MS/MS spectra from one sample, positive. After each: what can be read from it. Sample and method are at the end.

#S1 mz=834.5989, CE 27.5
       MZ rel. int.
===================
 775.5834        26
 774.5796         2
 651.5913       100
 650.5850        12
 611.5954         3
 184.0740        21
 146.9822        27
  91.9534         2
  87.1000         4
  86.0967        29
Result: Tentatively the lipid PC 38:3 (C46H86NO8P, [M+Na]+). Another ion of the same compound would help confirm this. Confidence 0.64. The spectrum may be mixed. tR 13.2 min.
Peak assignments: 775.5834: C44H83NNaO6P+•; 146.9822: C2H5NaO4P+; 86.0967: C5H12N+

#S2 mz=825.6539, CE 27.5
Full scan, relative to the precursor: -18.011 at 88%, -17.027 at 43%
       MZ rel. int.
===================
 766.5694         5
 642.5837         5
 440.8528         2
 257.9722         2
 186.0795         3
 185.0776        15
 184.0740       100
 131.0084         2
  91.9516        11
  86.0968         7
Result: Probably PC O-40:4, C48H90NO7P, as [M+H]+. What was isolated is the M+1 isotope of that ion. Confidence 0.70. tR 13.2 min.

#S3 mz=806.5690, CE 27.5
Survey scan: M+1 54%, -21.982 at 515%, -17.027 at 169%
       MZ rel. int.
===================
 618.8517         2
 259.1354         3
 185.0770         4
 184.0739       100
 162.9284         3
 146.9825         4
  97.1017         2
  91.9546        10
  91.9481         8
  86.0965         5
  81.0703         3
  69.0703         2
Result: Probably PC 38:6, C46H80NO8P, as [M+H]+. Confidence 0.90. tR 13.2 min.
Peak assignments: 184.0739: C5H15NO4P+; 86.0965: C5H12N+

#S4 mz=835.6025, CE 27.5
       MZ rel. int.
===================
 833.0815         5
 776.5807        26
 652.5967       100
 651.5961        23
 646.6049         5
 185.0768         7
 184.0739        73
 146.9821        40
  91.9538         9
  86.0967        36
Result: Tentatively the lipid PC 40:6 (C48H84NO8P, [M+H]+). What was isolated is the M+1 isotope of that ion. Confidence 0.63. The spectrum may be mixed. tR 13.2 min.

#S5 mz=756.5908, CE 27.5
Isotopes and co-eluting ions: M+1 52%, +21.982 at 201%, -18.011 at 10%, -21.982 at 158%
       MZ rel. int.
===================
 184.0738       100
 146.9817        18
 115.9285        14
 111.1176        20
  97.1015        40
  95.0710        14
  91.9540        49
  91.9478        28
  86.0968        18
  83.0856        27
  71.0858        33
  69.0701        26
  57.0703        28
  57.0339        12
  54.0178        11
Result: Tentatively the lipid PE 38:1 (C43H84NO8P, [M+H-H2O]+). This scan alone may not settle the call. Confidence 0.68. tR 13.2 min.
Peak assignments: 184.0738: C5H15NO4P+; 111.1176: C8H15+; 97.1015: C7H13+; 86.0968: C5H12N+; 83.0856: C6H11+; 71.0858: C5H11+; 69.0701: C5H9+; 57.0703: C4H9+; 57.0339: C3H5O+

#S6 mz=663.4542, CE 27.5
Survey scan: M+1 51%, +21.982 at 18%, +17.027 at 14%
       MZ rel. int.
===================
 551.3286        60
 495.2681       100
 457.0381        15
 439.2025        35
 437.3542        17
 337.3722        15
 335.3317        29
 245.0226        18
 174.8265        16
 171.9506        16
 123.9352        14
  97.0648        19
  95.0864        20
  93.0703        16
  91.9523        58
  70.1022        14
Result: Likely Tris(2,4-di-tert-butylphenyl)phosphate, CC(C)(C)c1ccc(OP(=O)(Oc2ccc(C(C)(C)C)cc2C(C)(C)C)Oc2ccc(C(C)(C)C)cc2C(C)(C)C)c(C(C)(C)C)c1 (C42H63O4P, [M+H]+). Confidence 0.71. tR 13.2 min.
Peak assignments: 551.3286: C34H48O4P+; 495.2681: C30H40O4P+; 439.2025: C26H32O4P+; 335.3317: C23H43O+; 97.0648: C6H9O+; 95.0864: C7H11+; 93.0703: C7H9+
Possible structures for C42H63O4P [M+H]+ (probability): Tris(2,4-di-tert-butylphenyl)phosphate, CC(C)(C)c1ccc(OP(=O)(Oc2ccc(C(C)(C)C)cc2C(C)(C)C)Oc2ccc(C(C)(C)C)cc2C(C)(C)C)c(C(C)(C)C)c1: 0.71; tris(3,5-ditert-butylphenyl) phosphate, CC(C)(C)c1cc(OP(=O)(Oc2cc(C(C)(C)C)cc(C(C)(C)C)c2)Oc2cc(C(C)(C)C)cc(C(C)(C)C)c2)cc(C(C)(C)C)c1: 0.04; none of these: 0.25

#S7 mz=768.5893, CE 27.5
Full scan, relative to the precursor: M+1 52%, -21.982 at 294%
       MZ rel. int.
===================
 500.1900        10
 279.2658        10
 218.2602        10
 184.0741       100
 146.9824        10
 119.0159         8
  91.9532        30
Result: Tentative composition C44H83NO7P+. Likely class: Glycerophospholipids. Confidence 0.80. tR 13.2 min.
Peak assignments: 184.0741: C5H15NO4P+

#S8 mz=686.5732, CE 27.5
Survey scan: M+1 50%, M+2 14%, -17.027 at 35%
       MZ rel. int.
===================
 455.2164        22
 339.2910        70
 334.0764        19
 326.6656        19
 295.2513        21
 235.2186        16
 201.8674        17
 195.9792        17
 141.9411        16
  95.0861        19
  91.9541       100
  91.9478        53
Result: Tentative composition C43H76NO5+. Some main peaks are unassigned, so the spectrum may be mixed. tR 13.3 min.

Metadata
Source: Mus musculus
Instrument: Thermo Q Exactive Orbitrap
Study design: Mice on different diets (control, high-fat diet, linoleic acid-enriched diet) were treated with dimethyl fumarate or vehicle in an EAE model of multiple sclerosis. Plasma lipidomics tests how diet changes the response to dimethyl fumarate.
Material: blood plasma
Treatment: dimethyl fumarate
Medium: high-fat diet
Sample: diet: HFD; chromatography: Reversed phase; Thermo Acclaim C30 (150 x 2.1mm,3um)
Data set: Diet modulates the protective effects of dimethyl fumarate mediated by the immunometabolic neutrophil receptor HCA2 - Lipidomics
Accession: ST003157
